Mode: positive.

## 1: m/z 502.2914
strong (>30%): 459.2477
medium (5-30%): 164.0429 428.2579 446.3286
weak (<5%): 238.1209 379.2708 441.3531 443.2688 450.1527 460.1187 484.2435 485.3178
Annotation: Likely formula C23H46NO7P ([M+Na]+, ion C23H46NNaO7P+). A better scan would help confirm this. Confidence 0.92. It comes off at 17.8 min.
Assigned peaks: m/z 428.2579 C22H39NO5P+; m/z 459.2477 C21H41NaO7P+

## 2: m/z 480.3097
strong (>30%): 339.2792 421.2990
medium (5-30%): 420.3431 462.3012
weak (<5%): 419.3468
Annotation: Tentative composition C23H47NO7P+. A better scan would help confirm this. It comes off at 17.5 min.

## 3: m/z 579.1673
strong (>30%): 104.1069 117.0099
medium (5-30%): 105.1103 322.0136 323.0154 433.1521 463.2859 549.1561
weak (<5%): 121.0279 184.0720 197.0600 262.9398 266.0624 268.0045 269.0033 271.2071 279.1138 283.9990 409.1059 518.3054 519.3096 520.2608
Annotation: Neutral losses: CH2O to 549.1561. Small ions: 104.1069 C5H14NO+. It comes off at 17.6 min.

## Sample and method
Species: Homo sapiens
MS platform: LTQ Orbitrap Velos
Treatment: mock infection
Strain: Calu-3
Method: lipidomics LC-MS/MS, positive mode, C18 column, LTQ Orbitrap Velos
Material: cultured lung cells, lipid extract
Time: 36 h
Extract: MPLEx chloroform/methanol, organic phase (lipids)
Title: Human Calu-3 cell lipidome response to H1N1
